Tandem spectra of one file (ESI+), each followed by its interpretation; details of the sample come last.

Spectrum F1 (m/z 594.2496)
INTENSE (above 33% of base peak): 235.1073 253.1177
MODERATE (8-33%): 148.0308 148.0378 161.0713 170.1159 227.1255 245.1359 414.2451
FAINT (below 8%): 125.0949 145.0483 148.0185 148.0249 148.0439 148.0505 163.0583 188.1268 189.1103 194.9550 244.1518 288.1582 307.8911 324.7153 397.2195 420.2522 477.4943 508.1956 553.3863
Low-mass fragments fit 170.1159 C9H16NO2+, 163.0583 C6H11O5+. Elutes at 5.1 min.

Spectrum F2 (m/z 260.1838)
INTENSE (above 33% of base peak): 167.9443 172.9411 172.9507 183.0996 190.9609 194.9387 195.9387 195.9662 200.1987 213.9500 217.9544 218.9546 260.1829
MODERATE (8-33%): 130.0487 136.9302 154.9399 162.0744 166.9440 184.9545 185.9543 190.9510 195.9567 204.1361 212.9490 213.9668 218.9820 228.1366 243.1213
Tentative composition C13H26NO4+. The call may need more than this one scan. Some main peaks are unassigned, so the spectrum may be mixed. Elutes at 5.1 min.

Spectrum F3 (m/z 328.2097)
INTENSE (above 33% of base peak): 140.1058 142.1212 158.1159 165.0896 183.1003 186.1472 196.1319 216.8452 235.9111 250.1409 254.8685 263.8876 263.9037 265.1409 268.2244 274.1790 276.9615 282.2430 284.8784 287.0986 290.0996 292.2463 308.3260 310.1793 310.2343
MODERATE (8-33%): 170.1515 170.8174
Precursor loses 3 H2O to 274.1790. Low-mass fragments fit 165.0896 C10H13O2+, 158.1159 C8H16NO2+, 142.1212 C8H16NO+, 140.1058 C8H14NO+. Elutes at 5.1 min.

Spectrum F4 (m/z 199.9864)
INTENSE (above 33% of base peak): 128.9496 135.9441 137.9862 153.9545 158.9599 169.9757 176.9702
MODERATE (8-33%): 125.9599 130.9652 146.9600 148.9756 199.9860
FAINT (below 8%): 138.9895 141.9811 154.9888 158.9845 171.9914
Likely inorganic or metal-containing ion. Elutes at 5.1 min.

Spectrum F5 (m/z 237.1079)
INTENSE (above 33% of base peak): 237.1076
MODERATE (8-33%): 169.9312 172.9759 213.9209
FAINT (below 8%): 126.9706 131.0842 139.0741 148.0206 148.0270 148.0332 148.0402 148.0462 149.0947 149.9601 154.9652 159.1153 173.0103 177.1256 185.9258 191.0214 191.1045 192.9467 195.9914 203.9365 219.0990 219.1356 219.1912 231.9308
The ion is C11H18NaO4+. This ion alone may not settle the call. Elutes at 5.2 min.

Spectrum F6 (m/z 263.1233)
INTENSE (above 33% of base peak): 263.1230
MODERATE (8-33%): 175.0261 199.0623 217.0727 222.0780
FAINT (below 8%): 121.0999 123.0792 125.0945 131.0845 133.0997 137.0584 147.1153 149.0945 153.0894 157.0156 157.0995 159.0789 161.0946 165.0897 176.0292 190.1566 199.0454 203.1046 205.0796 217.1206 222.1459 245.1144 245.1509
Low-mass fragments fit 165.0897 C10H13O2+, 149.0945 C10H13O+, 147.1153 C11H15+, 137.0584 C8H9O2+, 133.0997 C10H13+, 125.0945 C8H13O+, 123.0792 C8H11O+, 121.0999 C9H13+. Elutes at 5.2 min.

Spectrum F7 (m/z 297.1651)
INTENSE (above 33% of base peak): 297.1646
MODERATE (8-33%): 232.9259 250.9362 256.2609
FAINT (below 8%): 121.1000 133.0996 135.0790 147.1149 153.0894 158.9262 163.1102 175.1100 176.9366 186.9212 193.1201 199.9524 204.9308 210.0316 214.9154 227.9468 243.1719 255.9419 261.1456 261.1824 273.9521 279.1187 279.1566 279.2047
Low-mass fragments fit 133.0996 C10H13+, 121.1000 C9H13+. Elutes at 5.2 min.

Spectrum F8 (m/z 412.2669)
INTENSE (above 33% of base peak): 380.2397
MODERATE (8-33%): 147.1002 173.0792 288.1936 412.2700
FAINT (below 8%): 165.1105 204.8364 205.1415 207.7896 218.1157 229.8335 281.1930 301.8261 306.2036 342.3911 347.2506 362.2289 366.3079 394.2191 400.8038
Precursor loses CH4O to 380.2397. Low-mass fragments fit 173.0792 C8H13O4+, 147.1002 C7H15O3+. Tentative formulas, best first: C22H38NO6+ 0.42. Elutes at 5.2 min.

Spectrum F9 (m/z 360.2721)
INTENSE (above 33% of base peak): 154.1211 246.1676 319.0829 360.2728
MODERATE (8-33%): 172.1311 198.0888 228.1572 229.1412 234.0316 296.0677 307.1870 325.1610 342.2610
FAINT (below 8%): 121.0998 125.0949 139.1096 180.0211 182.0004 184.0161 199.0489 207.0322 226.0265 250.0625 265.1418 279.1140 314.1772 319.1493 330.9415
Tentative composition C19H38NO5+. Elutes at 5.2 min.
Fragment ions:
  121.0998 = C9H13+
  125.0949 = C8H13O+
  139.1096 = C9H15O+
  154.1211 = C9H16NO+
  172.1311 = C9H18NO2+
  228.1572 = C12H22NO3+
  229.1412 = C12H21O4+
  246.1676 = C12H24NO4+
  342.2610 = C19H36NO4+
  360.2728 = precursor
Ranked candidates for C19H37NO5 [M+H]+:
  CC1CCCCC1OCCCCCCN1CC(O)C(O)C(O)C1CO, p=0.19
  CC1CCC(OCCCCCCN2CC(O)C(O)C(O)C2CO)CC1, p=0.14
  CC1CCCC(OCCCCCCN2CC(O)C(O)C(O)C2CO)C1, p=0.10
  OCC1C(O)C(O)C(O)CN1CCCCCCOC1CCCCCC1, p=0.05
  something else, p=0.52

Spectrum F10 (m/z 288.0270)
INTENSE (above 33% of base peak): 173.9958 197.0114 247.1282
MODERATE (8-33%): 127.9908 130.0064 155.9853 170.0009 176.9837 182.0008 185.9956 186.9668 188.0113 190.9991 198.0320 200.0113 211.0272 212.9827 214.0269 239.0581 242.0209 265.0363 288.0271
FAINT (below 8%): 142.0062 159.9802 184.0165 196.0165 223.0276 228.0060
Precursor loses CH2O2 to 242.0209, C2H2O3 to 214.0269, C5H8O4 to 155.9853. Elutes at 5.2 min.

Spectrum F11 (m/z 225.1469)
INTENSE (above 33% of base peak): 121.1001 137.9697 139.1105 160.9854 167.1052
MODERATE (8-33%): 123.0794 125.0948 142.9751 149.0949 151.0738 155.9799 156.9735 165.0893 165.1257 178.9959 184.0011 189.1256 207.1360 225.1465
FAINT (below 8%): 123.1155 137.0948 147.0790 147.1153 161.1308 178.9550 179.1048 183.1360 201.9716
Likely formula C13H20O3 ([M+H]+, ion C13H21O3+). Elutes at 5.2 min.
Fragment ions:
  121.1001 = C9H13+
  123.0794 = C8H11O+
  123.1155 = C9H15+
  125.0948 = C8H13O+
  137.0948 = C9H13O+
  139.1105 = C9H15O+
  147.0790 = C10H11O+
  147.1153 = C11H15+
  149.0949 = C10H13O+
  151.0738 = C9H11O2+
  161.1308 = C12H17+
  165.0893 = C10H13O2+
  165.1257 = C11H17O+
  167.1052 = C10H15O2+
  179.1048 = C11H15O2+
  183.1360 = C11H19O2+
  189.1256 = C13H17O+
  207.1360 = C13H19O2+
  225.1465 = precursor

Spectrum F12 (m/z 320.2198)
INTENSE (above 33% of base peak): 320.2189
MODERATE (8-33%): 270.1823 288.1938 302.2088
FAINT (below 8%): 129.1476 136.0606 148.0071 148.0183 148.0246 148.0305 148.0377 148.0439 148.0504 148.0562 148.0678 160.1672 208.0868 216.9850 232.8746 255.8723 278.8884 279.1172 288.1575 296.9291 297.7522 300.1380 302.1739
Likely formula C19H29NO3 ([M+H]+, ion C19H30NO3+). Elutes at 5.2 min.
Fragment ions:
  148.0377 = C8H6NO2+
  148.0504 = C9H8O2+•
  160.1672 = C9H22NO+
  270.1823 = C18H24NO+
  288.1938 = C18H26NO2+
  302.2088 = C19H28NO2+
  320.2189 = precursor
Ranked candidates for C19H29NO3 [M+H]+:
  Dihydrotetrabenazine, COc1cc2c(cc1OC)C1CC(O)C(CC(C)C)CN1CC2, p=0.24
  COc1cc2c(cc1CO)C1CC(O)C(CC(C)C)CN1CC2, p=0.07
  CC(C)CC1CN2CCc3cc(CO)c(CO)cc3C2CC1O, p=0.04
  something else, p=0.65

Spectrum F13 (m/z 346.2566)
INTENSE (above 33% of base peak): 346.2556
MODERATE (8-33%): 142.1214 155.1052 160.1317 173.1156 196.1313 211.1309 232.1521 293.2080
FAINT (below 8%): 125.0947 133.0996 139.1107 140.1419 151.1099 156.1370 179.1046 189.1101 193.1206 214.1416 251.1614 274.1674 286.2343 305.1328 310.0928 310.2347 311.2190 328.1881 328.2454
Likely formula C18H35NO5 ([M+H]+, ion C18H36NO5+). Elutes at 5.3 min.
Fragment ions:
  125.0947 = C8H13O+
  133.0996 = C10H13+
  139.1107 = C9H15O+
  140.1419 = C9H18N+
  142.1214 = C8H16NO+
  151.1099 = C10H15O+
  155.1052 = C9H15O2+
  156.1370 = C9H18NO+
  160.1317 = C8H18NO2+
  173.1156 = C9H17O3+
  179.1046 = C11H15O2+
  189.1101 = C9H17O4+
  214.1416 = C11H20NO3+
  232.1521 = C11H22NO4+
  251.1614 = C15H23O3+
  286.2343 = C16H32NO3+
  293.2080 = C18H29O3+
  310.2347 = C18H32NO3+
  311.2190 = C18H31O4+
  328.2454 = C18H34NO4+
  346.2556 = precursor

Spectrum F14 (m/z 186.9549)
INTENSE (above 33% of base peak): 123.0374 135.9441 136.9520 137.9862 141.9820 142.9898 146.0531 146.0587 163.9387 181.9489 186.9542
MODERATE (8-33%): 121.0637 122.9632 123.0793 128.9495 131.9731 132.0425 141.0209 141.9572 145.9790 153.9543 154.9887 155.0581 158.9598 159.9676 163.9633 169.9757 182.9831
Likely inorganic or metal-containing ion. Elutes at 5.3 min.

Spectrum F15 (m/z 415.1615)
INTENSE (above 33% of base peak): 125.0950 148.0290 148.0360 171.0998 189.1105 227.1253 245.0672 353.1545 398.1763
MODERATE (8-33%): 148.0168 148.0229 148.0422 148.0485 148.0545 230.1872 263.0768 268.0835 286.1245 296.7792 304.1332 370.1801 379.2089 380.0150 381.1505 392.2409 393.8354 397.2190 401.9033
Low-mass fragments fit 171.0998 C9H15O3+, 125.0950 C8H13O+. Elutes at 5.3 min.

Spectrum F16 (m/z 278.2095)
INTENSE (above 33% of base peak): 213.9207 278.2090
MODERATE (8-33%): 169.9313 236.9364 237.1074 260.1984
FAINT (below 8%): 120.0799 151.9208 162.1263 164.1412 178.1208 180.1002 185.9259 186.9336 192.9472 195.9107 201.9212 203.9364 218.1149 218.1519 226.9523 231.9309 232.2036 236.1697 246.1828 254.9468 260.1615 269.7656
Precursor loses H2O to 260.1984. Low-mass fragments fit 120.0799 C8H10N+. Elutes at 5.4 min.

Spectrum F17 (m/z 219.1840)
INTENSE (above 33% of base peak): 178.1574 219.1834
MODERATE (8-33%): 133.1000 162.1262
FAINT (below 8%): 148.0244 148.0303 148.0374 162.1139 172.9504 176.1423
Tentative formulas, best first: C14H23N2+ 0.81. If right, neutral C14H22N2, [M+H]+. Under C14H23N2+: fragment formulas: 178.1574 C12H20N+, 176.1423 C12H18N+, 162.1262 C11H16N+, 133.1000 C10H13+. Elutes at 5.4 min.

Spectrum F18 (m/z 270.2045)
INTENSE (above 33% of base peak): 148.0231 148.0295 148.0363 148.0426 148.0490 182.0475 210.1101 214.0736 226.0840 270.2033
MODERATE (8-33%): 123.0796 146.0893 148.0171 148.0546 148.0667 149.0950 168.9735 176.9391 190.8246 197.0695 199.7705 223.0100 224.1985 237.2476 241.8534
Precursor loses CH2O2 to 224.1985. Low-mass fragments fit 123.0796 C8H11O+. Elutes at 5.4 min.

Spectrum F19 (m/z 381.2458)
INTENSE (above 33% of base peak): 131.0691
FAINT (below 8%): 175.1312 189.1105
Tentative composition C18H37O8+. Elutes at 5.5 min.
Fragment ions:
  131.0691 = C6H11O3+
Ranked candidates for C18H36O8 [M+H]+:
  CC(O)COC(C)COC(C)COC(C)COC(C)COC(C)C(=O)O (in silico), p=0.13
  something else, p=0.87

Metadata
Mass spectrometer: Orbitrap Fusion
Preparation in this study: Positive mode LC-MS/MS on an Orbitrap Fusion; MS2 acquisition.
Method: positive mode, MS2, Orbitrap Fusion
Study: DOM Interlab-LCMS 2021 - lab20
